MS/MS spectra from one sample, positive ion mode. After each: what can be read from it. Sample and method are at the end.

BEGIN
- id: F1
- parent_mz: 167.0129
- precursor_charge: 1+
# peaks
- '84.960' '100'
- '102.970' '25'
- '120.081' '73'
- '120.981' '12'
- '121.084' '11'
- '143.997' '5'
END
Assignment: Likely calcium adduct ion: CaC5H7N2O2+. (p = 0.86). RT = 0.9 min

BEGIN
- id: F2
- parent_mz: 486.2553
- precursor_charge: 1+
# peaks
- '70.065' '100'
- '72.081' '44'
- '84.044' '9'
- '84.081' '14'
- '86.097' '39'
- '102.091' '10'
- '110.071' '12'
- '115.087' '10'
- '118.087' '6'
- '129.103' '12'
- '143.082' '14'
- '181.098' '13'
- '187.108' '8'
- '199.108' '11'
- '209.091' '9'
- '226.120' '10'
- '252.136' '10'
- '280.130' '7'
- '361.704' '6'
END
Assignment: Best ion formula, uncertain: C21H36N5O8+. This scan alone may not settle the call. (p = 0.72). RT = 0.9 min.
Peaks: m/z 280.130 C13H18N3O4+; m/z 226.120 C10H16N3O3+; m/z 209.091 C10H13N2O3+; m/z 199.108 C9H15N2O3+; m/z 187.108 C8H15N2O3+; m/z 181.098 C9H13N2O2+; m/z 143.082 C6H11N2O2+; m/z 129.103 C6H13N2O+; m/z 118.087 C5H12NO2+; m/z 115.087 C5H11N2O+; m/z 110.071 C5H8N3+; m/z 102.091 C5H12NO+; m/z 86.097 C5H12N+; m/z 84.081 C5H10N+; m/z 84.044 C4H6NO+; m/z 72.081 C4H10N+; m/z 70.065 C4H8N+

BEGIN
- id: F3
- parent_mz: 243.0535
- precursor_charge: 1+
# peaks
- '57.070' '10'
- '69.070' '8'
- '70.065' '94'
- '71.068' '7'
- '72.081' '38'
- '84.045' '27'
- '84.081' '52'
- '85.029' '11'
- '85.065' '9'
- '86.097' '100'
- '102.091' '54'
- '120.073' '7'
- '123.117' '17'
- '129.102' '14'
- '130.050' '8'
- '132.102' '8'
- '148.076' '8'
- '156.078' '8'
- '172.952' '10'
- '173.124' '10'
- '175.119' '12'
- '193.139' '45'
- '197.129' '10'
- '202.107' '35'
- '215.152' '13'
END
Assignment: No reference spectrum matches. Ranked ion formulas (unconfirmed): C10H12ClN2O3+, score 0.15. Small ions: 130.050 C5H8NO3+, 85.065 C5H9O+, 85.029 C4H5O2+, 84.081 C5H10N+, 84.045 C4H6NO+, 72.081 C4H10N+, 70.065 C4H8N+, 69.070 C5H9+, 57.070 C4H9+. Possible markers: 84.081 (lysine or pipecolate immonium), 84.045 (glutamate or glutamine fragment), 70.065 (proline immonium). RT = 0.8 min

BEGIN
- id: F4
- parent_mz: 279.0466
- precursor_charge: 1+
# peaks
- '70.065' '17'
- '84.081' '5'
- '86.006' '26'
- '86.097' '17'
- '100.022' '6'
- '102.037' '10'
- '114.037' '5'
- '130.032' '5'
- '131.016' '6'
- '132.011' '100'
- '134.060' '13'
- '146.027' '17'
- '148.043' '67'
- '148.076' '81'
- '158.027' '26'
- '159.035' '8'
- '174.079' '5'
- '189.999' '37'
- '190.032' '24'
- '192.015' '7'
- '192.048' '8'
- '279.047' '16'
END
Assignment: C9H15N2O4S2+; most likely C9H14N2O4S2 as [M+H]+. No structure assigned. (p = 0.80). RT = 0.9 min.
Peaks: m/z 279.047 precursor; m/z 192.015 C6H10NO2S2+ (C3H5NO2 lost); m/z 189.999 C6H8NO2S2+ (C3H7NO2 lost); m/z 158.027 C6H8NO2S+ (C3H7NO2S lost); m/z 148.076 C9H10NO+ (H5NO3S2 lost); m/z 148.043 C5H10NO2S+ (C4H5NO2S lost); m/z 146.027 C5H8NO2S+ (C4H7NO2S lost); m/z 134.060 C8H8NO+ (CH7NO3S2 lost); m/z 132.011 C4H6NO2S+ (C5H9NO2S lost); m/z 131.016 C5H7O2S+ (C4H8N2O2S lost); m/z 130.032 C5H8NOS+ (C4H7NO3S lost); m/z 114.037 C5H8NS+ (C4H7NO4S lost); m/z 102.037 C4H8NS+ (C5H7NO4S lost); m/z 100.022 C4H6NS+ (C5H9NO4S lost); m/z 86.097 C5H12N+ (C4H3NO4S2 lost); m/z 86.006 C3H4NS+ (C6H11NO4S lost); m/z 84.081 C5H10N+ (C4H5NO4S2 lost); m/z 70.065 C4H8N+
Candidates for C9H14N2O4S2 [M+H]+, with the chance of each: O=C(O)C1CSC(CC2NC(C(=O)O)CS2)N1 (in silico): 0.20; none of these: 0.80

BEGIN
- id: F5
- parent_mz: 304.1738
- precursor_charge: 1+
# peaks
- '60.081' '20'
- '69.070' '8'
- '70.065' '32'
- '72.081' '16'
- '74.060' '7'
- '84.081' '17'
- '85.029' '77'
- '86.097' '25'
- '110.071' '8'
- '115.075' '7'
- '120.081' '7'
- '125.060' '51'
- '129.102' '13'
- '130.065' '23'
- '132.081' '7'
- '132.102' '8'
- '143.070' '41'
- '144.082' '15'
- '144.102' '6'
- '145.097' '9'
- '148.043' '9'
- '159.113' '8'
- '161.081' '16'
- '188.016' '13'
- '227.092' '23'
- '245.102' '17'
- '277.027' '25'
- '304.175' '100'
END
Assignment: A weak lead: CAR 7:1;O2, C14H25NO6, [M+H]+. (p = 0.59). RT = 0.9 min.
Peaks: m/z 304.175 precursor; m/z 245.102 C11H17O6+ (C3H9N lost); m/z 227.092 C11H15O5+ (C3H11NO lost); m/z 161.081 C7H13O4+ (C7H13NO2 lost); m/z 144.102 C7H14NO2+ (C7H12O4 lost); m/z 144.082 C10H10N+ (C4H16O6 lost); m/z 143.070 C7H11O3+ (C7H15NO3 lost); m/z 132.102 C6H14NO2+ (C8H12O4 lost); m/z 132.081 C9H10N+ (C5H16O6 lost); m/z 130.065 C9H8N+ (C5H18O6 lost); m/z 125.060 C7H9O2+ (C7H17NO4 lost); m/z 120.081 C8H10N+ (C6H16O6 lost); m/z 115.075 C6H11O2+ (C8H15NO4 lost); m/z 86.097 C5H12N+; m/z 85.029 C4H5O2+; m/z 84.081 C5H10N+; m/z 74.060 C3H8NO+; m/z 72.081 C4H10N+; m/z 70.065 C4H8N+; m/z 69.070 C5H9+; m/z 60.081 C3H10N+

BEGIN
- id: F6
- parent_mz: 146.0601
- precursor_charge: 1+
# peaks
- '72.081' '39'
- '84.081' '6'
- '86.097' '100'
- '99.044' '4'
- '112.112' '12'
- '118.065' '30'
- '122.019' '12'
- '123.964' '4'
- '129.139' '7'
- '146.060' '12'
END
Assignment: Ion formula C9H8NO+; adduct and structure open. Some main peaks are unassigned, so the spectrum may be mixed. RT = 0.9 min

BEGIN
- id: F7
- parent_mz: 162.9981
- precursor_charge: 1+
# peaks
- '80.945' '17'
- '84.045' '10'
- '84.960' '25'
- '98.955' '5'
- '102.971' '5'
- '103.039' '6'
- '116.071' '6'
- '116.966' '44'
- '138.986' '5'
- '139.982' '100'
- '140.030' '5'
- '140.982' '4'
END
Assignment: Reads as inorganic or metal-containing ion. This scan alone may not settle the call. (p = 0.78). RT = 0.9 min

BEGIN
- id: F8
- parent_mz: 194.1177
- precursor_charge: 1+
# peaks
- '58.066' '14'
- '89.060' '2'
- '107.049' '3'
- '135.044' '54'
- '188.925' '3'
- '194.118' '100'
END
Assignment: Tentatively (4-carboxyphenyl)methyl-trimethylazanium, C[N+](C)(C)Cc1ccc(C(=O)O)cc1 (C11H16NO2, [M]+). (p = 0.56). RT = 0.9 min.
Peaks: m/z 194.118 precursor; m/z 135.044 C8H7O2+ (C3H9N lost); m/z 107.049 C7H7O+ (C4H9NO lost); m/z 58.066 C3H8N+ (C8H8O2 lost)
Candidates for C11H16NO2 [M]+, with the chance of each: (4-carboxyphenyl)methyl-trimethylazanium, C[N+](C)(C)Cc1ccc(C(=O)O)cc1: 0.56; (3-carboxyphenyl)methyl-trimethylazanium, C[N+](C)(C)Cc1cccc(C(=O)O)c1: 0.06; none of these: 0.38
